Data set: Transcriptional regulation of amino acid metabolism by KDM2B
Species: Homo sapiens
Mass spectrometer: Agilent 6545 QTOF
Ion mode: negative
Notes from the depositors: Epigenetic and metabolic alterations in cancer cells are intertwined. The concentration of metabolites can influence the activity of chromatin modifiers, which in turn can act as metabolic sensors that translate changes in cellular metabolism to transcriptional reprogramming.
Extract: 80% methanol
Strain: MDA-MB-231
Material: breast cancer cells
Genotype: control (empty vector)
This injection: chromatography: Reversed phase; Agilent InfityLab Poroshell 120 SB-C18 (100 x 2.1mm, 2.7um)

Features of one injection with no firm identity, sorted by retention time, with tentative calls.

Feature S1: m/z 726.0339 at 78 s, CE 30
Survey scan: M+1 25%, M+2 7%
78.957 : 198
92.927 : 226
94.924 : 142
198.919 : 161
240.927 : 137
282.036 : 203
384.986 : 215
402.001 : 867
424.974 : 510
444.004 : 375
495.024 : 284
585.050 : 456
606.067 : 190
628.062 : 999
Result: No annotation.

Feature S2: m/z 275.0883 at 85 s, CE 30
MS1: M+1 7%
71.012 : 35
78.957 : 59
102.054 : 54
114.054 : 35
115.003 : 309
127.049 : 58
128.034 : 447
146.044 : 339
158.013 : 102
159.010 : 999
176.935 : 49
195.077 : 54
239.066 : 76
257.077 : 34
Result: The ion is C10H15N2O7-.

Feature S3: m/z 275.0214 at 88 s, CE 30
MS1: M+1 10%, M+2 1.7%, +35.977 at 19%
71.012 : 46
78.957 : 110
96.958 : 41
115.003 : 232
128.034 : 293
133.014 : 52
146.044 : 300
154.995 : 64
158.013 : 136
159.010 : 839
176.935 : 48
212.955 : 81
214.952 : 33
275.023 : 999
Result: Unassigned.

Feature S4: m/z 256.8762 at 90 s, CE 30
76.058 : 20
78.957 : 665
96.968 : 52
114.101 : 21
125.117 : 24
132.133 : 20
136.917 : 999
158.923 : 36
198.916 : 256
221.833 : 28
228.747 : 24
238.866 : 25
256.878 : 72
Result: Reads as inorganic or metal-containing ion. Estimated probability 0.80.

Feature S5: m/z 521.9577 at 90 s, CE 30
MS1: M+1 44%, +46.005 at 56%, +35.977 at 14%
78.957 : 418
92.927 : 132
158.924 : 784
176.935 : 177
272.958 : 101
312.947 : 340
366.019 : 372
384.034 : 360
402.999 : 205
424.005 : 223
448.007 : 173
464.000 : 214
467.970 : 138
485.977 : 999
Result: Mass differences fit HCl to 485.977.

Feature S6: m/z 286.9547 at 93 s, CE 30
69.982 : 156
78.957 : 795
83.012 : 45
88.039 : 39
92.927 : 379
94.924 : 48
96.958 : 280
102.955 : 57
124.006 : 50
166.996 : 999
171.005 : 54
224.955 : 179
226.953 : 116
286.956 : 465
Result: Reads as inorganic or metal-containing ion. Estimated probability 0.80.

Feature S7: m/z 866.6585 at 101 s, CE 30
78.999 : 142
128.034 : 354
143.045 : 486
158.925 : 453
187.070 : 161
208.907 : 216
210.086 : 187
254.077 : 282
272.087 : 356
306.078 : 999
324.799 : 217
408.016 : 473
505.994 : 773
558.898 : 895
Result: Not annotated.

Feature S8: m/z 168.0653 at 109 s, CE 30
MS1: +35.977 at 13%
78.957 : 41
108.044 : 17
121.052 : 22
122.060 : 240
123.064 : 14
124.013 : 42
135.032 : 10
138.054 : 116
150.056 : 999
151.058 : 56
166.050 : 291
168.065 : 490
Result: Mass differences fit CH2O to 138.054, CH2O2 to 122.060.

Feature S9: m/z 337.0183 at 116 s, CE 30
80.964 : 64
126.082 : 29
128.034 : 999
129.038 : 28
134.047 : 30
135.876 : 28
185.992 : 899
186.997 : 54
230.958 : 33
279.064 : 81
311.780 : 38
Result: No confident match or formula.

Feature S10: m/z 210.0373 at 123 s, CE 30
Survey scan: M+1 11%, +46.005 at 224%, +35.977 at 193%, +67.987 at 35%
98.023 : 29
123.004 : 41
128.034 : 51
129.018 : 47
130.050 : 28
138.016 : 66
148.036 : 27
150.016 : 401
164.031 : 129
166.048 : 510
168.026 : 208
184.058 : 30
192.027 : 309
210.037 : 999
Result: Best ion formula, uncertain: C7H9NNaO5-. Another ion of the same compound would help confirm this. Estimated probability 0.64.
Fragment ions: 123.004 = C4H4NaO3- | 128.034 = C5H6NO3- | 129.018 = C5H5O4- | 130.050 = C5H8NO3- | 138.016 = C4H5NNaO3- | 148.036 = C6H7NNaO2- | 150.016 = C5H5NNaO3- | 164.031 = C6H7NNaO3- | 166.048 = C6H9NNaO3- | 168.026 = C5H7NNaO4- | 192.027 = C7H7NNaO4- | 210.037 = precursor

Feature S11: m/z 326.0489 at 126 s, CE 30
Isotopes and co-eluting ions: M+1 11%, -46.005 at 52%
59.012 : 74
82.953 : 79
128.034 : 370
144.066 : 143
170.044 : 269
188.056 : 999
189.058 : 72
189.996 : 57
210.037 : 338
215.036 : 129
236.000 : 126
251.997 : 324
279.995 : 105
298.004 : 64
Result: Best ion formula, uncertain: C11H11F3NO7-. Another ion of the same compound would help confirm this.

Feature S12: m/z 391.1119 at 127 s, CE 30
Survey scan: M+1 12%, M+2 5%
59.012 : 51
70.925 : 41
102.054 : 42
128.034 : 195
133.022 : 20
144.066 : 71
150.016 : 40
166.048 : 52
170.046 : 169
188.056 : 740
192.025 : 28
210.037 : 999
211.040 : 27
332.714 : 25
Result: Unassigned.

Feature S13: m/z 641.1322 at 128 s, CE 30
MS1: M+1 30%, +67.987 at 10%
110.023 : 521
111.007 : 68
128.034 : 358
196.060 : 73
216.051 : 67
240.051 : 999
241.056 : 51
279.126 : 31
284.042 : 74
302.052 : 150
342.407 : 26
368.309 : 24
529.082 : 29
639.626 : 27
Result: C22H29N2O20-; most likely C11H15NO10 as [2M-H]-. No structure assigned. Class: Carboxylic acids and derivatives. Another ion of the same compound would help confirm this. Estimated probability 0.93.
Fragment ions: 110.023 = C5H4NO2- | 111.007 = C5H3O3- | 128.034 = C5H6NO3- | 196.060 = C9H10NO4- | 216.051 = C8H10NO6- | 302.052 = C14H10N2O6-•

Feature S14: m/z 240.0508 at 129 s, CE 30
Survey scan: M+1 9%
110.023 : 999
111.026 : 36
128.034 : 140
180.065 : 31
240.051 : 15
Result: C10H10NO6-; most likely C10H11NO6 as [M-H]-. No structure assigned. Estimated probability 0.82.
Fragment ions: 110.023 = C5H4NO2- | 128.034 = C5H6NO3- | 240.051 = precursor

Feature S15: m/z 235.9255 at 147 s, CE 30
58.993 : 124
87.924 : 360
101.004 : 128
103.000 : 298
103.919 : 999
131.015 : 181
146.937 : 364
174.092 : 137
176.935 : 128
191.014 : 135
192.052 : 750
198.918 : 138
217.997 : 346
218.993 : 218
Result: Reads as inorganic or metal-containing ion. A better scan would help confirm this. Estimated probability 0.78.

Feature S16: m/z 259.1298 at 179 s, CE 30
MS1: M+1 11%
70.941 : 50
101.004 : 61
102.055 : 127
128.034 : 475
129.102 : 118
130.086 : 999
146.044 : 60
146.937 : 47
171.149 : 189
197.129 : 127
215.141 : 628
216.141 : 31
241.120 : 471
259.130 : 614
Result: Mass differences fit C5H7NO3 to 130.086.

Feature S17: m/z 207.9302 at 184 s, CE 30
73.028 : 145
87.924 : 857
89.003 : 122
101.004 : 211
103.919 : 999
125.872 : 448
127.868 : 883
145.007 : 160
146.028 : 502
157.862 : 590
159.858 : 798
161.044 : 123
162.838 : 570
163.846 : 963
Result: Reads as inorganic or metal-containing ion. Estimated probability 0.80.

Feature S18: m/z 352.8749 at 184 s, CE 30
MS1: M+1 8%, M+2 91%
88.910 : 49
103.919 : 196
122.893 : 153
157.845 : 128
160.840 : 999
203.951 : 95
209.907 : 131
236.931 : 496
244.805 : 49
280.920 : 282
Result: Reads as inorganic or metal-containing ion. Estimated probability 0.80.

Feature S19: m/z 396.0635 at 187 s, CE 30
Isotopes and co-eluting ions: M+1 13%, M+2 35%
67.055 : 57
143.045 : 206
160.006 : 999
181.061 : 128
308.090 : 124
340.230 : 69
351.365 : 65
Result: Formula candidates: C12H19N3O8PS-, score 0.10.

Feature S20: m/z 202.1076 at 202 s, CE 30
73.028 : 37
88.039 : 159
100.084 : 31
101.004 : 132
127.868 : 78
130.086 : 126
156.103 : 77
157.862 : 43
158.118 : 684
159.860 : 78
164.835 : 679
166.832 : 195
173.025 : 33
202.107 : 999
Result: The ion is C9H16NO4-.

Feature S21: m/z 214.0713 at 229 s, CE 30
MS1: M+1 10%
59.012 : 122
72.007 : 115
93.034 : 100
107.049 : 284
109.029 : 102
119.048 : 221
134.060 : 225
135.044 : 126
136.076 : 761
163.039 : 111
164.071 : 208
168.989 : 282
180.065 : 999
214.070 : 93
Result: Formula candidates: C9H12NO5-, score 0.63. The first would be C9H13NO5 as [M-H]-. If C9H12NO5-: fragments: 136.076 C8H10NO-, 135.044 C8H7O2-, 134.060 C8H8NO-, 119.048 C8H7O-, 109.029 C6H5O2-, 107.049 C7H7O-, 93.034 C6H5O-, 59.012 C2H3O2-.

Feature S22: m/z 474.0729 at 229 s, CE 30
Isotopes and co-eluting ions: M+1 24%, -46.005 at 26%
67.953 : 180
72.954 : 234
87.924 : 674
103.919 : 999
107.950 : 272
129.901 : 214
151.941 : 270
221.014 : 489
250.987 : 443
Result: Reads as inorganic or metal-containing ion. Estimated probability 0.80.

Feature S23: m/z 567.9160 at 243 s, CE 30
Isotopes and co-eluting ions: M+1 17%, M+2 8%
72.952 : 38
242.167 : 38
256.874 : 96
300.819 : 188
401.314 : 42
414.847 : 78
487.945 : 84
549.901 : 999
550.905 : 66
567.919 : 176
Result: Reads as inorganic or metal-containing ion. Estimated probability 0.80.

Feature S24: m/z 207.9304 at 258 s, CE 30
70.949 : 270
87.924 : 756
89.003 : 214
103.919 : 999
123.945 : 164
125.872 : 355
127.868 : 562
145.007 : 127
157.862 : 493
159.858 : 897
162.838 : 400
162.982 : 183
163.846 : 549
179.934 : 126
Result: Reads as inorganic or metal-containing ion. Estimated probability 0.80.

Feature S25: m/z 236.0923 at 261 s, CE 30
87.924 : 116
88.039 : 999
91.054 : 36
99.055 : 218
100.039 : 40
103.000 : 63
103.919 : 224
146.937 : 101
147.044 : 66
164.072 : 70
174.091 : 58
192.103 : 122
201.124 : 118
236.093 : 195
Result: Best ion formula, uncertain: C12H14NO4-. The call may need more than this one scan. Estimated probability 0.66. The spectrum may be mixed.
Fragment ions: 88.039 = C3H6NO2- | 147.044 = C9H7O2- | 174.091 = C11H12NO- | 236.093 = precursor

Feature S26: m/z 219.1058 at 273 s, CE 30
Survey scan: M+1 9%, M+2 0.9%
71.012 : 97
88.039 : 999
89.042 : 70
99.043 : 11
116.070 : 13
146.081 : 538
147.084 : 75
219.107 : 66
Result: [M-H]- of C9H17NO5; best candidate, uncertain: pantothenic acid, CC(C)(CO)C(O)C(=O)NCCC(=O)O. The selected precursor is its M+1 isotope peak. Estimated probability 0.61.

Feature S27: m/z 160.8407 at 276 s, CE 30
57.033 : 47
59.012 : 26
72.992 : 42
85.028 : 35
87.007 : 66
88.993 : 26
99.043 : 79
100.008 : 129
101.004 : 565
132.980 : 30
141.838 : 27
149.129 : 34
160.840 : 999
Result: No annotation.

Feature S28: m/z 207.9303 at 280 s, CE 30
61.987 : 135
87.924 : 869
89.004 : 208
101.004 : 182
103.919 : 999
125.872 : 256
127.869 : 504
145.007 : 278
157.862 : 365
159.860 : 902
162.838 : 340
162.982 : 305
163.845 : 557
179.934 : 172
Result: Reads as inorganic or metal-containing ion. Estimated probability 0.80.

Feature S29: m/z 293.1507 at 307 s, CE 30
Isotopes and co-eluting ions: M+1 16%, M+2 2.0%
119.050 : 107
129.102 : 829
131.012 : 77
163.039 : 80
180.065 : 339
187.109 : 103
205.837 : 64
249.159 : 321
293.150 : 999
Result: Tentatively H-Leu-Tyr-OH, CC(C)CC(N)C(=O)NC(Cc1ccc(O)cc1)C(=O)O or a related isomer (C15H22N2O4, [M-H]-). Class: Carboxylic acids and derivatives. Estimated probability 0.50.
Candidates for C15H22N2O4 [M-H]-, with the chance of each: 0.50 H-Leu-Tyr-OH, CC(C)CC(N)C(=O)NC(Cc1ccc(O)cc1)C(=O)O | 0.22 Ile-Tyr, CCC(C)C(N)C(=O)NC(Cc1ccc(O)cc1)C(=O)O | 0.28 other
Fragment ions: 119.050 = C8H7O- | 129.102 = C6H13N2O- | 163.039 = C9H7O3- | 180.065 = C9H10NO3- | 249.159 = C14H21N2O2- | 293.150 = precursor
